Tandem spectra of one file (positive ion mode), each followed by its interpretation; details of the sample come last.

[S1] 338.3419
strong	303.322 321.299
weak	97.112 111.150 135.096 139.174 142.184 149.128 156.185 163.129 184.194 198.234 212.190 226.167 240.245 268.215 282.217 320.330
Ion formula probably C22H44NO+. This scan alone may not settle the call. Some main peaks are unassigned, so the spectrum may be mixed. tR 850 s.

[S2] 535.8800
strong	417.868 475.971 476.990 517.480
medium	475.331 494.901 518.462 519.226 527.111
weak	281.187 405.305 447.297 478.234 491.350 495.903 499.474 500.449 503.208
Reads as inorganic or metal-containing ion. This scan alone may not settle the call. tR 854 s.

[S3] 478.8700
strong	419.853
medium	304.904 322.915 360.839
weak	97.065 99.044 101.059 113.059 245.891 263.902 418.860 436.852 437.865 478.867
Reads as inorganic or metal-containing ion. tR 828 s.

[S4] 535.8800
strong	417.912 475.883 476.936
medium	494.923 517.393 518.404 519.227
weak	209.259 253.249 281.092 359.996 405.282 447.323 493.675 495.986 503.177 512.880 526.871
Reads as inorganic or metal-containing ion. This scan alone may not settle the call. tR 842 s.

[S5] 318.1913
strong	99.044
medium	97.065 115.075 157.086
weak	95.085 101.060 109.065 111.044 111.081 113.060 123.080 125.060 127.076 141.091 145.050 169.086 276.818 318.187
C15H28NO6+; most likely C15H24O6 as [M+NH4]+. No structure assigned. tR 855 s.
Candidates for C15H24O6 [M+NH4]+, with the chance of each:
  CC=COC1C(C2COC(C)(C)O2)OC2OC(C)(C)OC21 (0.11)
  not listed (0.89)
Fragment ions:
  95.085 = C7H11+
  97.065 = C6H9O+
  99.044 = C5H7O2+
  101.060 = C5H9O2+
  109.065 = C7H9O+
  111.044 = C6H7O2+
  113.060 = C6H9O2+
  115.075 = C6H11O2+
  123.080 = C8H11O+
  125.060 = C7H9O2+
  127.076 = C7H11O2+
  141.091 = C8H13O2+
  145.050 = C6H9O4+
  157.086 = C8H13O3+
  169.086 = C9H13O3+

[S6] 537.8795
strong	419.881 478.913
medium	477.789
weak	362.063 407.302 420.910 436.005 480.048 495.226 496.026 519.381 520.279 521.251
Reads as inorganic or metal-containing ion. tR 846 s.

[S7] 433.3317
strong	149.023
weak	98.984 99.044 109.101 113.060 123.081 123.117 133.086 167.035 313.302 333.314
Ion formula probably C27H45O4+. tR 852 s.
Fragment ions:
  99.044 = C5H7O2+
  113.060 = C6H9O2+
  123.081 = C8H11O+
  123.117 = C9H15+
  149.023 = C8H5O3+
  167.035 = C8H7O4+

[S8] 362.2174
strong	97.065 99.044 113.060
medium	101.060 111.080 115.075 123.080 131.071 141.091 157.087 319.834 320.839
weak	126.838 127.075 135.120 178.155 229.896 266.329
C17H32NO7+; most likely C17H28O7 as [M+NH4]+. No structure assigned. This scan alone may not settle the call. tR 836 s.
Fragment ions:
  97.065 = C6H9O+
  99.044 = C5H7O2+
  101.060 = C5H9O2+
  111.080 = C7H11O+
  113.060 = C6H9O2+
  115.075 = C6H11O2+
  123.080 = C8H11O+
  127.075 = C7H11O2+
  131.071 = C6H11O3+
  141.091 = C8H13O2+
  157.087 = C8H13O3+

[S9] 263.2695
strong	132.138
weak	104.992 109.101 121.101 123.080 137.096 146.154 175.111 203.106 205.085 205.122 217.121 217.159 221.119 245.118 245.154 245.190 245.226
Ion formula probably C14H35N2O2+. tR 831 s.
Fragment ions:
  132.138 = C7H18NO+

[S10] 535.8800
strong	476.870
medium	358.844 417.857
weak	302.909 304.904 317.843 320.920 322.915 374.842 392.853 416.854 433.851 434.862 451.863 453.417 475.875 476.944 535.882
Reads as inorganic or metal-containing ion. tR 853 s.

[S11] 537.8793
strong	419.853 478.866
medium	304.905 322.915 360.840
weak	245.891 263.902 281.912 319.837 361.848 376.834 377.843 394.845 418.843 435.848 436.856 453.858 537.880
Reads as inorganic or metal-containing ion. tR 835 s.

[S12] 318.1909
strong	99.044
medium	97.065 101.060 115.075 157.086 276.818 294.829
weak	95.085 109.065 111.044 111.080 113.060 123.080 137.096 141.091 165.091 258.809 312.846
C15H28NO6+; most likely C15H24O6 as [M+NH4]+. No structure assigned. tR 843 s.
Candidates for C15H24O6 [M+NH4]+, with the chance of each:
  CC=COC1C(C2COC(C)(C)O2)OC2OC(C)(C)OC21 (0.11)
  not listed (0.89)
Fragment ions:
  95.085 = C7H11+
  97.065 = C6H9O+
  99.044 = C5H7O2+
  101.060 = C5H9O2+
  109.065 = C7H9O+
  111.044 = C6H7O2+
  111.080 = C7H11O+
  113.060 = C6H9O2+
  115.075 = C6H11O2+
  123.080 = C8H11O+
  137.096 = C9H13O+
  141.091 = C8H13O2+
  157.086 = C8H13O3+
  165.091 = C10H13O2+

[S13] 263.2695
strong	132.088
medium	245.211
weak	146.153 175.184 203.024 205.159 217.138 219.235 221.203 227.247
Ion formula probably C14H35N2O2+. This scan alone may not settle the call. Some main peaks are unassigned, so the spectrum may be mixed. tR 832 s.

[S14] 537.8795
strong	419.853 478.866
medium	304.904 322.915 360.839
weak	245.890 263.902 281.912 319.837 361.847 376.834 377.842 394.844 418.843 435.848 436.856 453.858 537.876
Reads as inorganic or metal-containing ion. tR 845 s.

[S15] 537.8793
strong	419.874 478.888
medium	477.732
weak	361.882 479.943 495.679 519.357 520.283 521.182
Reads as inorganic or metal-containing ion. This scan alone may not settle the call. tR 835 s.

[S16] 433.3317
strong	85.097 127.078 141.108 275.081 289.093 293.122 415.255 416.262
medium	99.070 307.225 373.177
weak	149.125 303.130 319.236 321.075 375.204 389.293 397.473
Ion formula probably C27H45O4+. This scan alone may not settle the call. Some main peaks are unassigned, so the spectrum may be mixed. tR 852 s.

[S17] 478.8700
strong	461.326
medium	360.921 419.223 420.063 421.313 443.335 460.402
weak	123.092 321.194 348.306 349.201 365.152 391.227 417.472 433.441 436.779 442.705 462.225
Reads as inorganic or metal-containing ion. This scan alone may not settle the call. tR 843 s.

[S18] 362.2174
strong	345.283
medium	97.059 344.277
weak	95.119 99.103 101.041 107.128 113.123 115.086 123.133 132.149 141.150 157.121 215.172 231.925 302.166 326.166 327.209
Composition C17H32NO7+; not identified further. This scan alone may not settle the call. tR 826 s.

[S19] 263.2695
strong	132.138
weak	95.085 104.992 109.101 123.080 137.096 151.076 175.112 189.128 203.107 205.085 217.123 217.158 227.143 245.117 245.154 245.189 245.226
Ion formula probably C14H35N2O2+. tR 851 s.
Fragment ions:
  132.138 = C7H18NO+

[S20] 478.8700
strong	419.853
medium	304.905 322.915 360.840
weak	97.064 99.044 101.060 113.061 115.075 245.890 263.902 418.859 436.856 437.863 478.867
Reads as inorganic or metal-containing ion. tR 842 s.

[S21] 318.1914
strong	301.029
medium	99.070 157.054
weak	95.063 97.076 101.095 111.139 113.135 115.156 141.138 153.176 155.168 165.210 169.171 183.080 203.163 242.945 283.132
Composition C15H28NO6+; not identified further. This scan alone may not settle the call. Some main peaks are unassigned, so the spectrum may be mixed. tR 831 s.

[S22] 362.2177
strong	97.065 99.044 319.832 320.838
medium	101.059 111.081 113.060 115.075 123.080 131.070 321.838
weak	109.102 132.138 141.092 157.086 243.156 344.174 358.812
C17H32NO7+; most likely C17H28O7 as [M+NH4]+. No structure assigned. This scan alone may not settle the call. tR 847 s.
Fragment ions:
  97.065 = C6H9O+
  99.044 = C5H7O2+
  101.059 = C5H9O2+
  109.102 = C8H13+
  111.081 = C7H11O+
  113.060 = C6H9O2+
  115.075 = C6H11O2+
  123.080 = C8H11O+
  131.070 = C6H11O3+
  157.086 = C8H13O3+

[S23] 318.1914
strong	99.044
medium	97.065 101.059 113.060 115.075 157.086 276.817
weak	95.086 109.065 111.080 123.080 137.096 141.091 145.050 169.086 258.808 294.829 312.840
C15H28NO6+; most likely C15H24O6 as [M+NH4]+. No structure assigned. tR 830 s.
Candidates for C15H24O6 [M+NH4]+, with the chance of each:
  CC=COC1C(C2COC(C)(C)O2)OC2OC(C)(C)OC21 (0.11)
  not listed (0.89)
Fragment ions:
  95.086 = C7H11+
  97.065 = C6H9O+
  99.044 = C5H7O2+
  101.059 = C5H9O2+
  109.065 = C7H9O+
  111.080 = C7H11O+
  113.060 = C6H9O2+
  115.075 = C6H11O2+
  123.080 = C8H11O+
  137.096 = C9H13O+
  141.091 = C8H13O2+
  145.050 = C6H9O4+
  157.086 = C8H13O3+
  169.086 = C9H13O3+

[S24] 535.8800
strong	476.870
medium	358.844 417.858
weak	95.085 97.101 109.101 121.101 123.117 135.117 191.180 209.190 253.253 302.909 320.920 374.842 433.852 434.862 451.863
Reads as inorganic or metal-containing ion. tR 826 s.

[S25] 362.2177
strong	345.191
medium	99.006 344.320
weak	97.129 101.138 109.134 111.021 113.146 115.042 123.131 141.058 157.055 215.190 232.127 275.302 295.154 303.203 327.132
Ion formula probably C17H32NO7+. This scan alone may not settle the call. tR 847 s.

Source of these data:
Acquired on: LTQ Velos ETD
Study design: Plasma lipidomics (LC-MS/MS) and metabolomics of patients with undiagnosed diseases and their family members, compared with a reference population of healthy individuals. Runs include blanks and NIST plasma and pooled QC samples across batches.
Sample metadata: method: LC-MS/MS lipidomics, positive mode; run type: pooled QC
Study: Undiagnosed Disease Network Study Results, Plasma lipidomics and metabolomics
